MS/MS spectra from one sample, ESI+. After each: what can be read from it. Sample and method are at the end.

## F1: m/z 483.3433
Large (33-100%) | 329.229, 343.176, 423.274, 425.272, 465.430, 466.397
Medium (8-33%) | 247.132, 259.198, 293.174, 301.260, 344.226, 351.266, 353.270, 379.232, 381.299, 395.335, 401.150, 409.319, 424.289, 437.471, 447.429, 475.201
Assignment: Best ion formula, uncertain: C29H48NaO4+. Another ion of the same compound would help confirm this. Elutes at 5179 s.

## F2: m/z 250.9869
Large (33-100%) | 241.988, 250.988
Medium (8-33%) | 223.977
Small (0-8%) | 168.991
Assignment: Likely inorganic or metal-containing ion. Confidence 0.80. Elutes at 5168 s.

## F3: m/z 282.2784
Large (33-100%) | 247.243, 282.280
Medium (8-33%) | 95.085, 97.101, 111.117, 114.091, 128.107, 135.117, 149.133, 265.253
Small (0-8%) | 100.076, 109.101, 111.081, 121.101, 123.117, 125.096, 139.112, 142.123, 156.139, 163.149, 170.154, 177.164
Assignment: Losses from the precursor: NH3 to 265.253, H2O + NH3 to 247.243. A weak lead: FA 18:1 amide, C18H35NO, [M+H]+. Confidence 0.61. Elutes at 5203 s.

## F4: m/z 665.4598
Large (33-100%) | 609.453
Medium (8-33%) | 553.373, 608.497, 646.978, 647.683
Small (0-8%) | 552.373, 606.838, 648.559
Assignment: Best ion formula, uncertain: C42H64O4P+. The selected precursor is its M+2 isotope peak. Elutes at 5209 s.

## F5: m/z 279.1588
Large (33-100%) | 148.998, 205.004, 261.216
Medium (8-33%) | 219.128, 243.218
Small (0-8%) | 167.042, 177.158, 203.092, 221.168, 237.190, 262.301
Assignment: The ion is C16H23O4+. This scan alone may not settle the call. Much of the strong signal is not assigned to this ion. Elutes at 5223 s.

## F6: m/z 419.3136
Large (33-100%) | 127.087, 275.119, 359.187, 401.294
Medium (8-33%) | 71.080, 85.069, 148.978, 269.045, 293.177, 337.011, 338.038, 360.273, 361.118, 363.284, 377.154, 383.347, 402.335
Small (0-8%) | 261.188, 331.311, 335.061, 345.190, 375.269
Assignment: Best ion formula, uncertain: C26H43O4+. This scan alone may not settle the call. Much of the strong signal is not assigned to this ion. Elutes at 5171 s.

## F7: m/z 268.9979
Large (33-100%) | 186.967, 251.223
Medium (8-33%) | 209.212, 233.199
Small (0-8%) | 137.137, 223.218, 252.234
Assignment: Probably not a sample metabolite as such: salt cluster ion, C6H9O6Na4+. This scan alone may not settle the call. Confidence 0.95. Elutes at 5147 s.

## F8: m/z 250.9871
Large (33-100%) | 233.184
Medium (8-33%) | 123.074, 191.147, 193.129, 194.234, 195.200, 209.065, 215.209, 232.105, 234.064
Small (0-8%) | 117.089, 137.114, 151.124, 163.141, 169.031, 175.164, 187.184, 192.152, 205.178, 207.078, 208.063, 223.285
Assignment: Likely inorganic or metal-containing ion. This scan alone may not settle the call. Confidence 0.78. Elutes at 5237 s.

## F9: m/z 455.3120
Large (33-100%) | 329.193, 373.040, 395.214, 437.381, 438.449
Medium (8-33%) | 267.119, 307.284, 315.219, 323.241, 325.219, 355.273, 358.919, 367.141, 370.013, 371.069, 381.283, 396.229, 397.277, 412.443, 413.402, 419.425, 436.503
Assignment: Best ion formula, uncertain: C27H44NaO4+. Another ion of the same compound would help confirm this. Elutes at 5211 s.

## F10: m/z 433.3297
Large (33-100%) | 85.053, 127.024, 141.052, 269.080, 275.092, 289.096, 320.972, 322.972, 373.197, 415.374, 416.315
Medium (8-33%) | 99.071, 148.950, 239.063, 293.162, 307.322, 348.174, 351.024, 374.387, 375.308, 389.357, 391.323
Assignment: Best ion formula, uncertain: C27H45O4+. Much of the strong signal is not assigned to this ion. Elutes at 5238 s.

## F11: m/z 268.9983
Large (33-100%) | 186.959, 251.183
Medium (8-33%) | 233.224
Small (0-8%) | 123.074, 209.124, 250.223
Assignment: Probably not a sample metabolite as such: salt cluster ion, C6H9O6Na4+. This scan alone may not settle the call. Confidence 0.95. Elutes at 5214 s.

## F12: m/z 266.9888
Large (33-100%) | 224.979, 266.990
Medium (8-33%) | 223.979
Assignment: Likely inorganic or metal-containing ion. Confidence 0.80. Elutes at 5204 s.

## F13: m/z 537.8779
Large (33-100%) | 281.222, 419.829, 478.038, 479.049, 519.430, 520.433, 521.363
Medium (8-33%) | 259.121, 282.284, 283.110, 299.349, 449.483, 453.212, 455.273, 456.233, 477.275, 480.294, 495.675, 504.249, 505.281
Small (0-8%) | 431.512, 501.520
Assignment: Likely inorganic or metal-containing ion. This scan alone may not settle the call. Confidence 0.78. Elutes at 5220 s.

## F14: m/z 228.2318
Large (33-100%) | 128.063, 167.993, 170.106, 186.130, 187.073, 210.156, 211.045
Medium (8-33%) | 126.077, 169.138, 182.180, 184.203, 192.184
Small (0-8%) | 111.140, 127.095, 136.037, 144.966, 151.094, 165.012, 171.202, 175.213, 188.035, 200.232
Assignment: Best ion formula, uncertain: C14H30NO+. This scan alone may not settle the call. Much of the strong signal is not assigned to this ion. Elutes at 5243 s.

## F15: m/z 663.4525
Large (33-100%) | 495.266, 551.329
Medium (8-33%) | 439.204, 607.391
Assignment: Losses from the precursor: C4H8 to 607.391. Tentatively Tris(2,4-di-tert-butylphenyl)phosphate, CC(C)(C)c1ccc(OP(=O)(Oc2ccc(C(C)(C)C)cc2C(C)(C)C)Oc2ccc(C(C)(C)C)cc2C(C)(C)C)c(C(C)(C)C)c1 (C42H63O4P, [M+H]+). Confidence 0.54. Elutes at 5246 s.
Ranked candidates for C42H63O4P [M+H]+: Tris(2,4-di-tert-butylphenyl)phosphate, CC(C)(C)c1ccc(OP(=O)(Oc2ccc(C(C)(C)C)cc2C(C)(C)C)Oc2ccc(C(C)(C)C)cc2C(C)(C)C)c(C(C)(C)C)c1 (54%); tris(3,5-ditert-butylphenyl) phosphate, CC(C)(C)c1cc(OP(=O)(Oc2cc(C(C)(C)C)cc(C(C)(C)C)c2)Oc2cc(C(C)(C)C)cc(C(C)(C)C)c2)cc(C(C)(C)C)c1 (4%); something else (42%)

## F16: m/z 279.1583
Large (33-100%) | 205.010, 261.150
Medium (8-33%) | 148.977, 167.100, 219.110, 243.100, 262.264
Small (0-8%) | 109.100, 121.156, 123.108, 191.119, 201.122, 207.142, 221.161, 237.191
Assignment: Best ion formula, uncertain: C16H23O4+. Much of the strong signal is not assigned to this ion. Elutes at 5156 s.

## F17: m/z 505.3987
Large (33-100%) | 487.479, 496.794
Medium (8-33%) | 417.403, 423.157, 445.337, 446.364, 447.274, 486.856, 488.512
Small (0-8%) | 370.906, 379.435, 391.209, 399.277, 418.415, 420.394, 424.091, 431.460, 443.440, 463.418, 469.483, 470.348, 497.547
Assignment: Best ion formula, uncertain: C30H53N2O4+. This scan alone may not settle the call. Much of the strong signal is not assigned to this ion. Elutes at 5177 s.

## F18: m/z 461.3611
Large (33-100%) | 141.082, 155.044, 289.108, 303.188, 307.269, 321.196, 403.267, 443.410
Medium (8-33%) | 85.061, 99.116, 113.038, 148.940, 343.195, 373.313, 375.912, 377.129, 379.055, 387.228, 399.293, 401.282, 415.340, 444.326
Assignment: Best ion formula, uncertain: C29H49O4+. This scan alone may not settle the call. Much of the strong signal is not assigned to this ion. Elutes at 5188 s.

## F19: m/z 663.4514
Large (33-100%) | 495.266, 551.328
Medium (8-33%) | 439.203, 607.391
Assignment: Losses from the precursor: C4H8 to 607.391. Tentatively Tris(2,4-di-tert-butylphenyl)phosphate, CC(C)(C)c1ccc(OP(=O)(Oc2ccc(C(C)(C)C)cc2C(C)(C)C)Oc2ccc(C(C)(C)C)cc2C(C)(C)C)c(C(C)(C)C)c1 (C42H63O4P, [M+H]+). Likely class: Organic phosphoric acids and derivatives. Confidence 0.54. Elutes at 5177 s.
Ranked candidates for C42H63O4P [M+H]+: Tris(2,4-di-tert-butylphenyl)phosphate, CC(C)(C)c1ccc(OP(=O)(Oc2ccc(C(C)(C)C)cc2C(C)(C)C)Oc2ccc(C(C)(C)C)cc2C(C)(C)C)c(C(C)(C)C)c1 (54%); tris(3,5-ditert-butylphenyl) phosphate, CC(C)(C)c1cc(OP(=O)(Oc2cc(C(C)(C)C)cc(C(C)(C)C)c2)Oc2cc(C(C)(C)C)cc(C(C)(C)C)c2)cc(C(C)(C)C)c1 (4%); something else (42%)

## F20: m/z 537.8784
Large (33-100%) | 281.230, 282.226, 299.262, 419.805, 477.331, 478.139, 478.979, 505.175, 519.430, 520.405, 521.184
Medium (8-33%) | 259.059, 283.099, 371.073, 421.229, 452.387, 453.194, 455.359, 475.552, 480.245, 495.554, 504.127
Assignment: Likely inorganic or metal-containing ion. This scan alone may not settle the call. Confidence 0.78. Elutes at 5153 s.

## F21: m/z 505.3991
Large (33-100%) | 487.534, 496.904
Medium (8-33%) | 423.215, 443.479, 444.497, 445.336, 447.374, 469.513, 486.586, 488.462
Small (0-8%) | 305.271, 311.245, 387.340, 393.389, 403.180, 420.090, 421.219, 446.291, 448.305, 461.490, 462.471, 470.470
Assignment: Best ion formula, uncertain: C30H53N2O4+. This scan alone may not settle the call. Much of the strong signal is not assigned to this ion. Elutes at 5245 s.

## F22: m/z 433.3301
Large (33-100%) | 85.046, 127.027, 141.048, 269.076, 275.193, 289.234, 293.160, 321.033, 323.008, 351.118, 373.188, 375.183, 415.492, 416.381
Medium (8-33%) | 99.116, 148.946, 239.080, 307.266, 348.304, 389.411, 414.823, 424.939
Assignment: Best ion formula, uncertain: C27H45O4+. Much of the strong signal is not assigned to this ion. Elutes at 5165 s.

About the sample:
Organism or sample type: Homo sapiens
Instrument: LTQ Orbitrap Velos
Treatment: MERS-CoV delta4b mutant infection
Material: Calu-3 2B4 cells
Method: lipidomics, positive mode
Time: 12 hours
Project: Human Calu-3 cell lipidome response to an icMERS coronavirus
